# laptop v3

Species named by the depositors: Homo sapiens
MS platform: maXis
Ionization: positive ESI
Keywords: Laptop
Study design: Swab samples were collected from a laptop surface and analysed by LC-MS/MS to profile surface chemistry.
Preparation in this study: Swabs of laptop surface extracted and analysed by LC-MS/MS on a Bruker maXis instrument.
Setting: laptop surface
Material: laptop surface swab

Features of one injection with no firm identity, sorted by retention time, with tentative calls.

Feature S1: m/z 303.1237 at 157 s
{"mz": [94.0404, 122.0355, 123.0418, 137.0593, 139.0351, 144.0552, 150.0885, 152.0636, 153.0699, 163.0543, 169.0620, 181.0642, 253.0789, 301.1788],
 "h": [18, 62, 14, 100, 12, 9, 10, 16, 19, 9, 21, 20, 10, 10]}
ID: Tentative composition C17H19O5+. Estimated probability 0.60.
Fragment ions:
  94.0404: C6H6O+•
  122.0355: C7H6O2+•
  137.0593: C8H9O2+
  153.0699: C12H9+
  163.0543: C13H7+
  181.0642: C13H9O+

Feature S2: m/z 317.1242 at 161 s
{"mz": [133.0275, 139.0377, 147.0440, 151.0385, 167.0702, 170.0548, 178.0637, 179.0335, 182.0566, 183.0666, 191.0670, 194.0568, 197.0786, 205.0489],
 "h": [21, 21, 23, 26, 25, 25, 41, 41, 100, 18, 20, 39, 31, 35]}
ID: Tentative composition C14H21O8+. A better scan would help confirm this.

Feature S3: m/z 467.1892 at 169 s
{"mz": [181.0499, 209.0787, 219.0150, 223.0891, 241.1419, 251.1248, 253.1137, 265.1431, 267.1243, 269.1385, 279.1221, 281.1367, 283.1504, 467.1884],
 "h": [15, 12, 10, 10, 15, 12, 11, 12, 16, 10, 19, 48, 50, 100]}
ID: [M+Na]+ of C21H32O10; a weak lead is dihydrophaseic acid 4-O-glucoside, CC(C=CC1(O)C2(C)COC1(C)CC(OC1OC(CO)C(O)C(O)C1O)C2)=CC(=O)O or something close to it. This ion alone may not settle the call. Estimated probability 0.62.
Fragment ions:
  181.0499: C9H9O4+
  209.0787: C9H14NaO4+
  251.1248: C12H20NaO4+
  265.1431: C15H21O4+
  267.1243: C14H19O5+
  269.1385: C14H21O5+
  279.1221: C15H19O5+
  283.1504: C13H24NaO5+
  467.1884: precursor

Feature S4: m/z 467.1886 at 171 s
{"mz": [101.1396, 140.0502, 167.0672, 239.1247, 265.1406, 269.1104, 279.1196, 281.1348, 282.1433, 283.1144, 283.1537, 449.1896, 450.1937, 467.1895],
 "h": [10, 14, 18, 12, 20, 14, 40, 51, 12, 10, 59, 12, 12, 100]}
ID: [M+Na]+ of C21H32O10; a weak lead is dihydrophaseic acid 4-O-glucoside, CC(C=CC1(O)C2(C)COC1(C)CC(OC1OC(CO)C(O)C(O)C1O)C2)=CC(=O)O or something close to it. This ion alone may not settle the call. Estimated probability 0.67.
Fragment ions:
  167.0672: C7H12NaO3+
  239.1247: C11H20NaO4+
  265.1406: C13H22NaO4+
  279.1196: C13H20NaO5+
  281.1348: C13H22NaO5+
  283.1144: C12H20NaO6+
  283.1537: C15H23O5+
  467.1895: precursor

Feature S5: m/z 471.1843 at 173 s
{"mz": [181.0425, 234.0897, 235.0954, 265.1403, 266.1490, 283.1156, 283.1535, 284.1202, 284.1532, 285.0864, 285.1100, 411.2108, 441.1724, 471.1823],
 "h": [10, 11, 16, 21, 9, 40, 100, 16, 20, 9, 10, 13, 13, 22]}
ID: Losses from the precursor: CH2O to 441.1724. Formula: undetermined. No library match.

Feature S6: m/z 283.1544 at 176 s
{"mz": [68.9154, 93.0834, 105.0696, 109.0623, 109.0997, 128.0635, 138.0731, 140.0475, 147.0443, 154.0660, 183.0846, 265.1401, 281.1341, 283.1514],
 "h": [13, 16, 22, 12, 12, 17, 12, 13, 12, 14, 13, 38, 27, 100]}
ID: Low-mass fragments fit 105.0696 C8H9+. Formula: undetermined. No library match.

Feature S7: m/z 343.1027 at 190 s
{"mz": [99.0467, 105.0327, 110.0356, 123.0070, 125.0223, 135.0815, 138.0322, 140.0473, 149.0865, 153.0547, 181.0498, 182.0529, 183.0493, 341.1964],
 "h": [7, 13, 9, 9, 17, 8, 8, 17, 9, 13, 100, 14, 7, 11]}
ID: Tentative composition C15H19O9+. Estimated probability 0.84.
Fragment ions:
  105.0327: C7H5O+
  125.0223: C6H5O3+
  140.0473: C7H8O3+•
  153.0547: C8H9O3+
  181.0498: C9H9O4+
  183.0493: C5H11O7+

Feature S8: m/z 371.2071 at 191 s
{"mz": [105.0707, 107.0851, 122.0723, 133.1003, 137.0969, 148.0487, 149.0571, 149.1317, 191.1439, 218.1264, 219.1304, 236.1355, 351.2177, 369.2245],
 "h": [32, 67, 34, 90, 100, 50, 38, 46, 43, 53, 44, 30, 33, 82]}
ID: Tentative composition C19H31O7+. Some main peaks are unassigned, so the spectrum may be mixed.

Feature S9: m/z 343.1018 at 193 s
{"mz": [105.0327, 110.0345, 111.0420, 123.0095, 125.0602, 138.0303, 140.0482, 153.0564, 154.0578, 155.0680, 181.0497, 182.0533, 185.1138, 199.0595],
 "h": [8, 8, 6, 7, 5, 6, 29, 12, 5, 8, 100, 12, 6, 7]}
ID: C15H19O9+; most likely C15H18O9 as [M+H]+. No structure assigned. Estimated probability 0.74.
Fragment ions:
  105.0327: C7H5O+
  125.0602: C7H9O2+
  181.0497: C9H9O4+
  199.0595: C9H11O5+

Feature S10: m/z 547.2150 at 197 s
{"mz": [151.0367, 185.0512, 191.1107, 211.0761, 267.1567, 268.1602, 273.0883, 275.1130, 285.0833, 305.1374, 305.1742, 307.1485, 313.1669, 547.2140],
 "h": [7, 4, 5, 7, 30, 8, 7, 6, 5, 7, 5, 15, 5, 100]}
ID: Tentative composition C26H36NaO11+. This ion alone may not settle the call.

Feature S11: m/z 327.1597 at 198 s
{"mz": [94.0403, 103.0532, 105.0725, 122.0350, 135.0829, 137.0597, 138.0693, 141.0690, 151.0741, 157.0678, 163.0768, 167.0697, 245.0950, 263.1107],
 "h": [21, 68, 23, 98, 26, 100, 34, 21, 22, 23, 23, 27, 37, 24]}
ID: C20H23O4+; most likely C20H22O4 as [M+H]+. No structure assigned.

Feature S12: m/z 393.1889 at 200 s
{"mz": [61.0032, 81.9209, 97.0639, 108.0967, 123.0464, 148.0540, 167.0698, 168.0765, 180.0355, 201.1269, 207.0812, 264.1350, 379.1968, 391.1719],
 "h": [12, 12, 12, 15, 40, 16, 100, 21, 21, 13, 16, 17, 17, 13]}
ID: Formula: undetermined. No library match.

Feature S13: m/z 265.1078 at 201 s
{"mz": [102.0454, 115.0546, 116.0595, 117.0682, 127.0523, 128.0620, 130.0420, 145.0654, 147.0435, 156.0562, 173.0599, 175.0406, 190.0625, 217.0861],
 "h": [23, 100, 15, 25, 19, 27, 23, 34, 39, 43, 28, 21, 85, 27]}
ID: C14H17O5+; most likely C14H16O5 as [M+H]+. No structure assigned. Estimated probability 0.76.
Fragment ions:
  102.0454: C8H6+•
  115.0546: C9H7+
  128.0620: C10H8+•
  130.0420: C9H6O+•
  145.0654: C10H9O+
  147.0435: C9H7O2+
  156.0562: C11H8O+•
  173.0599: C11H9O2+ loss of C3H8O3
  190.0625: C11H10O3+•
  217.0861: C13H13O3+ loss of CH4O2
Structure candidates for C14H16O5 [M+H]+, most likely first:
  COC(=O)C=CC=Cc1cc(OC)c(O)c(OC)c1 (10%)
  not listed (90%)

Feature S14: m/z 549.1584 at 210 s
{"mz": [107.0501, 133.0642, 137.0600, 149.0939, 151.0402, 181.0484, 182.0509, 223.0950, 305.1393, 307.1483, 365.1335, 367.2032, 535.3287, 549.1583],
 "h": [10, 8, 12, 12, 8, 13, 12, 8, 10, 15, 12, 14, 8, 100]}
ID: Tentative composition C24H30NaO13+. A better scan would help confirm this.

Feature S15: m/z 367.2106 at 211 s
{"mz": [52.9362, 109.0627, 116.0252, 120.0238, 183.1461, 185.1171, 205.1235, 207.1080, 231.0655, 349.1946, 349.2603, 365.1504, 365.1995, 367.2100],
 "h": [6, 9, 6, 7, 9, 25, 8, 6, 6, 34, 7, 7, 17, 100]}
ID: Tentative composition C18H32NaO6+. A better scan would help confirm this.

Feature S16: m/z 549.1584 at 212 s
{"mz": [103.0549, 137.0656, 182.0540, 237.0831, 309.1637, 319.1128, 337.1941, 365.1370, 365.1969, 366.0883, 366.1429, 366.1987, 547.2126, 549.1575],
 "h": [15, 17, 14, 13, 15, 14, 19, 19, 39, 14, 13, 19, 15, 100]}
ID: Tentative composition C24H30NaO13+. A better scan would help confirm this.

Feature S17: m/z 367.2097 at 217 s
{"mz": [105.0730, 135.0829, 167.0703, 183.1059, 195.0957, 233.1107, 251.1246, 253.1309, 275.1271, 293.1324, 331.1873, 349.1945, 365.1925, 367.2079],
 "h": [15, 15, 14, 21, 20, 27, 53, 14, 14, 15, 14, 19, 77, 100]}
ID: Tentative composition C18H32NaO6+. A better scan would help confirm this.

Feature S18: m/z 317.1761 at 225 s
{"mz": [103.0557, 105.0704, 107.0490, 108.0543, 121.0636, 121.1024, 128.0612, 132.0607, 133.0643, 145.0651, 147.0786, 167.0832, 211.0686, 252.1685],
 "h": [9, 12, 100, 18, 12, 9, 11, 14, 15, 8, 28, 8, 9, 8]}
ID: C19H25O4+; most likely C19H24O4 as [M+H]+. No structure assigned. A better scan would help confirm this. Estimated probability 0.76.
Fragment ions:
  105.0704: C8H9+
  107.0490: C7H7O+
  128.0612: C10H8+•
  133.0643: C9H9O+
  145.0651: C10H9O+

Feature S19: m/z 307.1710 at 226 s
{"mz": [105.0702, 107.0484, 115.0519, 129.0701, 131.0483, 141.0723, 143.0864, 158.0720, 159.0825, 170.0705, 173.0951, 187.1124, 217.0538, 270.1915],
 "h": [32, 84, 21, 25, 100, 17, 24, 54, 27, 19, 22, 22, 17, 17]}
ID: Low-mass fragments fit 143.0864 C11H11+, 129.0701 C10H9+, 105.0702 C8H9+. Formula candidates: C21H23O2+ (score 0.35, explains 54%). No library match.

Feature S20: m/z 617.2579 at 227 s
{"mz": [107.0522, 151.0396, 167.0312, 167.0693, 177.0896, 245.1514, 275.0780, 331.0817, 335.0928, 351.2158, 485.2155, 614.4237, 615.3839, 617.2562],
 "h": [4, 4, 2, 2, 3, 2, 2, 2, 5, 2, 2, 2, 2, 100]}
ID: Tentative composition C30H42NaO12+.

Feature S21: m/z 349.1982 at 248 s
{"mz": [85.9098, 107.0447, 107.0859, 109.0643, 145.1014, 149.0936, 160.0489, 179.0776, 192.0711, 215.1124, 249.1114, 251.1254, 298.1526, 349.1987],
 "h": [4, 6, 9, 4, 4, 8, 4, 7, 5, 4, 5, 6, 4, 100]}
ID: Tentative composition C18H30NaO5+. This spectrum alone may not be enough to confirm it.

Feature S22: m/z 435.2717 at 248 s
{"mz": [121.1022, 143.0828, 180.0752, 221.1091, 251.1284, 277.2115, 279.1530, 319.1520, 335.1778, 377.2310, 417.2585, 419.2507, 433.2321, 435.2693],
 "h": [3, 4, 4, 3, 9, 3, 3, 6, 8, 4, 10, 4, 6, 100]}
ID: Formula: undetermined. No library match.

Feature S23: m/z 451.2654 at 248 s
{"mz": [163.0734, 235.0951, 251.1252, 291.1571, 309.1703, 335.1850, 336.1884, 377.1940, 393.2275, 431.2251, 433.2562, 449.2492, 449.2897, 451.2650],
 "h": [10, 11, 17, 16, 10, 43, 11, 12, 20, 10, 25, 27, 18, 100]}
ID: Losses from the precursor: H2O to 433.2562. Formula: undetermined. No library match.

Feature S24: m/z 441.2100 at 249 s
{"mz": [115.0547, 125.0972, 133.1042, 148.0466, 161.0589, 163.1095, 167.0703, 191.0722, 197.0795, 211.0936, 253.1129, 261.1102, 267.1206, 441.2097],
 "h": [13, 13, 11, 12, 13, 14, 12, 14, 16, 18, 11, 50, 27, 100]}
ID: Low-mass fragments fit 115.0547 C9H7+. Formula: undetermined. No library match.

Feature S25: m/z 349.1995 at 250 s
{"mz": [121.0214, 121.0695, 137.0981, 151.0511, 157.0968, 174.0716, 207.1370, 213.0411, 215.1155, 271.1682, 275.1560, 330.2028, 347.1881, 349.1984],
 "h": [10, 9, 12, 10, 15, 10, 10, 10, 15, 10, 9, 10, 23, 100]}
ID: Tentative composition C20H29O5+. A better scan would help confirm this.

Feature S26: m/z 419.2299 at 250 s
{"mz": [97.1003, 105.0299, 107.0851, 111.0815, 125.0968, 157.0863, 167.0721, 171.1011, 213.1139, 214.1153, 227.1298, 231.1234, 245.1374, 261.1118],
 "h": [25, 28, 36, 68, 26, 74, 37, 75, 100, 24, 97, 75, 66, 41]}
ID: Low-mass fragments fit 157.0863 C8H13O3+, 125.0968 C8H13O+, 107.0851 C8H11+, 97.1003 C7H13+. Formula: undetermined. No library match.

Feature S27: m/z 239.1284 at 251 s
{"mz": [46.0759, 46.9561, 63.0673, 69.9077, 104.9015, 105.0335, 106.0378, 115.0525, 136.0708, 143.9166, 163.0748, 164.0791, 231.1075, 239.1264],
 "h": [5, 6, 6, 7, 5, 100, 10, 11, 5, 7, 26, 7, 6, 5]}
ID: C13H19O4+; most likely C13H18O4 as [M+H]+. No structure assigned. Likely class: Benzene and substituted derivatives. A better scan would help confirm this. Estimated probability 0.73.
Fragment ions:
  105.0335: C7H5O+
  163.0748: C10H11O2+ loss of C3H8O2
  239.1264: precursor
Structure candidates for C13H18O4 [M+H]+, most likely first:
  1-(2-hydroxypropoxy)propan-2-yl benzoate, CC(O)COCC(C)OC(=O)c1ccccc1 (6%)
  2-(2-hydroxypropoxy)propyl benzoate, CC(O)COC(C)COC(=O)c1ccccc1 (5%)
  3-(3-hydroxypropoxy)propyl benzoate, O=C(OCCCOCCCO)c1ccccc1 (4%)
  not listed (85%)

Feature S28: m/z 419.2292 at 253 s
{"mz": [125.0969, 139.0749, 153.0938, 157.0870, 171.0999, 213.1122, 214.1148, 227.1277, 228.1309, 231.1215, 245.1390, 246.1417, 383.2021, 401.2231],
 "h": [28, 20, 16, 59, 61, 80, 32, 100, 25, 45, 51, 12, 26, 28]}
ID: Low-mass fragments fit 125.0969 C8H13O+. Formula: undetermined. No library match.

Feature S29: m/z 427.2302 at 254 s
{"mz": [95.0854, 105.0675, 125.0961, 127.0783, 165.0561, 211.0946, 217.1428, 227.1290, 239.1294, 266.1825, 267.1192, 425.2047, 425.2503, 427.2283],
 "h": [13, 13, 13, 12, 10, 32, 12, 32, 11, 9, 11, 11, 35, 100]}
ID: Tentative composition C20H36NaO8+. This ion alone may not settle the call.
